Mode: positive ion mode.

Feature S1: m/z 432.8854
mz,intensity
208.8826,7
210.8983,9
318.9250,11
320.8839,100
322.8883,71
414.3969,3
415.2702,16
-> Reads as inorganic or metal-containing ion. This scan alone may not settle the call. Estimated probability 0.78. RT 75.3 min.

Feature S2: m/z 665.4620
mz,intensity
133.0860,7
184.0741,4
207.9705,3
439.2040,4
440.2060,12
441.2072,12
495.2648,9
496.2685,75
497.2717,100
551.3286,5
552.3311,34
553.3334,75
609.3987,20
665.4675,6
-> Neutral losses: C4H8 to 609.3987. Fragments with one fitting formula: 133.0860 C6H13O3+. No confident formula. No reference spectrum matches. RT 76.3 min.

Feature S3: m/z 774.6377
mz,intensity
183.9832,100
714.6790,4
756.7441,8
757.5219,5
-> Best ion formula, uncertain: C44H89NO7P+. This scan alone may not settle the call. RT 76.2 min.

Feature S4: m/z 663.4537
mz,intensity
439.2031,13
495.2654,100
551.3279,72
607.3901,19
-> [M+H]+ of C42H63O4P, probably Tris(2,4-di-tert-butylphenyl)phosphate, CC(C)(C)c1ccc(OP(=O)(Oc2ccc(C(C)(C)C)cc2C(C)(C)C)Oc2ccc(C(C)(C)C)cc2C(C)(C)C)c(C(C)(C)C)c1. Likely class: Organic phosphoric acids and derivatives. Estimated probability 0.80. RT 76.4 min.
Peak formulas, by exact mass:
  439.2031 = C26H32O4P+
  495.2654 = C30H40O4P+
  551.3279 = C34H48O4P+
  607.3901 = C38H56O4P+
Candidates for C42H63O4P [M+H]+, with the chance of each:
  80% Tris(2,4-di-tert-butylphenyl)phosphate, CC(C)(C)c1ccc(OP(=O)(Oc2ccc(C(C)(C)C)cc2C(C)(C)C)Oc2ccc(C(C)(C)C)cc2C(C)(C)C)c(C(C)(C)C)c1
  4% tris(3,5-ditert-butylphenyl) phosphate, CC(C)(C)c1cc(OP(=O)(Oc2cc(C(C)(C)C)cc(C(C)(C)C)c2)Oc2cc(C(C)(C)C)cc(C(C)(C)C)c2)cc(C(C)(C)C)c1
  16% something else

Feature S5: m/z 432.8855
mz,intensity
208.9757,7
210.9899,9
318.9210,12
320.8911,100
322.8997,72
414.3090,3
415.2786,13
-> Reads as inorganic or metal-containing ion. Estimated probability 0.80. RT 76.4 min.

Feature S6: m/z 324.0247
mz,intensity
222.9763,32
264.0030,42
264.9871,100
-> Neutral losses: C2H4O2 to 264.0030. Candidate ion formulas, none certain: C11H12NNaO7P+ 0.21. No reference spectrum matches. RT 75.3 min.

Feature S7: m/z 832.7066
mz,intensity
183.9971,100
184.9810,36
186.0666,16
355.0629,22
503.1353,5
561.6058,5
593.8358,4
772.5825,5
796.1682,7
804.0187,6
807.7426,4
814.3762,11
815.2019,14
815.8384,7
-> Best ion formula, uncertain: C48H97NO7P+. The selected precursor is its M+2 isotope peak. RT 75.5 min.

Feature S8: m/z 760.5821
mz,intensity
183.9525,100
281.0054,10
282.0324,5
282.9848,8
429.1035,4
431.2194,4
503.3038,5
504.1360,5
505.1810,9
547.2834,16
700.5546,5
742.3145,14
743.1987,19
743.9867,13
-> Best ion formula, uncertain: C42H83NO8P+. This scan alone may not settle the call. Much of the strong signal is not assigned to this ion. RT 76.1 min.

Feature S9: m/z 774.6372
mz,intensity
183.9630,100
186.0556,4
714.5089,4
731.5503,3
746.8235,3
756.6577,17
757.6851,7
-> Best ion formula, uncertain: C44H89NO7P+. RT 75.1 min.

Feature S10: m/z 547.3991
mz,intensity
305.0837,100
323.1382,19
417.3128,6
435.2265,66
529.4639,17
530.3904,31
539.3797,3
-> Composition C33H55O6+; not identified further. This scan alone may not settle the call. Much of the strong signal is not assigned to this ion. RT 76.0 min.

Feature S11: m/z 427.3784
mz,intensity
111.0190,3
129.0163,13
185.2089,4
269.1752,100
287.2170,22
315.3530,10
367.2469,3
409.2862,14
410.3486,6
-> Composition C26H51O4+; not identified further. This scan alone may not settle the call. Much of the strong signal is not assigned to this ion. RT 75.9 min.

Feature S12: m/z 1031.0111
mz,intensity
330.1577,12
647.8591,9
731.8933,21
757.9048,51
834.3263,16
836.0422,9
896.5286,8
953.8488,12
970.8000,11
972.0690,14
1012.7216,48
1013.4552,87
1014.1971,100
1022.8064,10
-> Best ion formula, uncertain: C67H132NO5+. This scan alone may not settle the call. Much of the strong signal is not assigned to this ion. RT 75.3 min.

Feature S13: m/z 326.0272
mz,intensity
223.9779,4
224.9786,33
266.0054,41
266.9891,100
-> Reads as inorganic or metal-containing ion. This scan alone may not settle the call. Estimated probability 0.78. RT 76.1 min.

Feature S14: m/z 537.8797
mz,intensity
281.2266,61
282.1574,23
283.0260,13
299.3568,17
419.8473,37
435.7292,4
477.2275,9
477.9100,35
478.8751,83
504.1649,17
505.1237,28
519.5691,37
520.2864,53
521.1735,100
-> Reads as inorganic or metal-containing ion. This scan alone may not settle the call. Estimated probability 0.78. RT 75.2 min.

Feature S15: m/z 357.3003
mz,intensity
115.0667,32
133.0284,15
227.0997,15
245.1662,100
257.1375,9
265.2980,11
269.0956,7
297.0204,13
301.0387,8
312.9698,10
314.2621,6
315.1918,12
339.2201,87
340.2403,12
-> Composition C21H41O4+; not identified further. This scan alone may not settle the call. Much of the strong signal is not assigned to this ion. RT 75.9 min.

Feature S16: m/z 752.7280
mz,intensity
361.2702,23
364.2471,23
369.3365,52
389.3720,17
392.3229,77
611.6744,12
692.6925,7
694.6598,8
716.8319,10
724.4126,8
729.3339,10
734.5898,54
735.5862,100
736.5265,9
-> Best ion formula, uncertain: C51H94NO2+. Much of the strong signal is not assigned to this ion. RT 75.2 min.

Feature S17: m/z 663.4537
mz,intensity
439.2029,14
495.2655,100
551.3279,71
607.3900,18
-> [M+H]+ of C42H63O4P, probably Tris(2,4-di-tert-butylphenyl)phosphate, CC(C)(C)c1ccc(OP(=O)(Oc2ccc(C(C)(C)C)cc2C(C)(C)C)Oc2ccc(C(C)(C)C)cc2C(C)(C)C)c(C(C)(C)C)c1. Likely class: Organic phosphoric acids and derivatives. Estimated probability 0.80. RT 75.3 min.
Peak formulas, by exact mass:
  439.2029 = C26H32O4P+
  495.2655 = C30H40O4P+
  551.3279 = C34H48O4P+
  607.3900 = C38H56O4P+
Candidates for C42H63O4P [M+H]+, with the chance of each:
  80% Tris(2,4-di-tert-butylphenyl)phosphate, CC(C)(C)c1ccc(OP(=O)(Oc2ccc(C(C)(C)C)cc2C(C)(C)C)Oc2ccc(C(C)(C)C)cc2C(C)(C)C)c(C(C)(C)C)c1
  4% tris(3,5-ditert-butylphenyl) phosphate, CC(C)(C)c1cc(OP(=O)(Oc2cc(C(C)(C)C)cc(C(C)(C)C)c2)Oc2cc(C(C)(C)C)cc(C(C)(C)C)c2)cc(C(C)(C)C)c1
  16% something else

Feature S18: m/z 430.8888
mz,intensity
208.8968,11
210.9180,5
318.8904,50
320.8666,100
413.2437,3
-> Reads as inorganic or metal-containing ion. This scan alone may not settle the call. Estimated probability 0.78. RT 76.1 min.

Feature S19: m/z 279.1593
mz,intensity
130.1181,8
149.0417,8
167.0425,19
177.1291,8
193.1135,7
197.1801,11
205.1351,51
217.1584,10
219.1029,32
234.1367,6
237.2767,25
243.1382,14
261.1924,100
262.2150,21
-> Composition C16H23O4+; not identified further. This scan alone may not settle the call. Much of the strong signal is not assigned to this ion. RT 76.5 min.

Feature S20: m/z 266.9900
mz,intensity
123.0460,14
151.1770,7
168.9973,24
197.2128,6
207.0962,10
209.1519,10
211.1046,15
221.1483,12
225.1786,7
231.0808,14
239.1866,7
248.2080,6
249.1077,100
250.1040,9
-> Reads as inorganic or metal-containing ion. This scan alone may not settle the call. Estimated probability 0.78. RT 75.2 min.

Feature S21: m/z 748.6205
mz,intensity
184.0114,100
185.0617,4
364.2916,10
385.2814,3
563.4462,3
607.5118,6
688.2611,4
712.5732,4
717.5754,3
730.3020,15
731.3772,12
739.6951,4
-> Best ion formula, uncertain: C42H87NO7P+. This scan alone may not settle the call. RT 76.5 min.

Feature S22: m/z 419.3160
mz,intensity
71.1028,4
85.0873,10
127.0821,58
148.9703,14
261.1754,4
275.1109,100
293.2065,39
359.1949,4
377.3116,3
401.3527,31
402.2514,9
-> Best ion formula, uncertain: C26H43O4+. This scan alone may not settle the call. Much of the strong signal is not assigned to this ion. RT 75.7 min.

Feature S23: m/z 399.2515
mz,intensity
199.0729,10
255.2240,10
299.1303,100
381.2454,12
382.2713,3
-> Composition C18H40O7P+; not identified further. This scan alone may not settle the call. Much of the strong signal is not assigned to this ion. RT 76.4 min.

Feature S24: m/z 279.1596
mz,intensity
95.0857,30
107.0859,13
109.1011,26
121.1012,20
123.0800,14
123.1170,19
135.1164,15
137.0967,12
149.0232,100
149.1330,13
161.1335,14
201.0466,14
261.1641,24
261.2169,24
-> Likely formula C16H22O4 ([M+H]+, ion C16H23O4+). Likely class: Benzene and substituted derivatives. Estimated probability 0.77. RT 75.4 min.
Peak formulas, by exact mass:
  95.0857 = C7H11+
  107.0859 = C8H11+
  109.1011 = C8H13+
  121.1012 = C9H13+
  123.0800 = C8H11O+
  123.1170 = C9H15+
  135.1164 = C10H15+
  137.0967 = C9H13O+
  149.0232 = C8H5O3+
  149.1330 = C11H17+

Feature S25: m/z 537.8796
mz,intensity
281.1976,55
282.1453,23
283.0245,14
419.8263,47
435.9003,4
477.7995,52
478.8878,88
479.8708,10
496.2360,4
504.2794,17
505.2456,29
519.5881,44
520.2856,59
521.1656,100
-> Reads as inorganic or metal-containing ion. This scan alone may not settle the call. Estimated probability 0.78. RT 76.3 min.

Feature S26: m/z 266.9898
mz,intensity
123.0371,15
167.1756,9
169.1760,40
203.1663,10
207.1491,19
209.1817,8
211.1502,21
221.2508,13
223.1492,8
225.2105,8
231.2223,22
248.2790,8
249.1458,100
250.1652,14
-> Reads as inorganic or metal-containing ion. This scan alone may not settle the call. Estimated probability 0.78. RT 76.7 min.

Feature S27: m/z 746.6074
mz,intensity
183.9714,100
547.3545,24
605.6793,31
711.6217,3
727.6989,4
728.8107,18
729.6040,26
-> Best ion formula, uncertain: C42H85NO7P+. This scan alone may not settle the call. Much of the strong signal is not assigned to this ion. RT 75.6 min.

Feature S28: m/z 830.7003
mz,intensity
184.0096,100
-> Best ion formula, uncertain: C48H97NO7P+. This scan alone may not settle the call. Much of the strong signal is not assigned to this ion. RT 75.6 min.

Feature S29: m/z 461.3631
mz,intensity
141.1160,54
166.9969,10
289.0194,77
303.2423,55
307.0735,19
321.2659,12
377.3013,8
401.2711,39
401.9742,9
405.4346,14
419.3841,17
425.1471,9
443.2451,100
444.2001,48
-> Best ion formula, uncertain: C29H49O4+. This scan alone may not settle the call. Much of the strong signal is not assigned to this ion. RT 76.2 min.

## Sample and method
Source: Homo sapiens
MS platform: LTQ Orbitrap Velos
Method: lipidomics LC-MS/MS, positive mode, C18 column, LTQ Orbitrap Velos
Treatment: pandemic H1N1 influenza virus (Cal04)
Time: 7 h
Extract: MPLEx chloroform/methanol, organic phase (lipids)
Strain: Calu-3
Material: cultured lung cells, lipid extract
Dataset: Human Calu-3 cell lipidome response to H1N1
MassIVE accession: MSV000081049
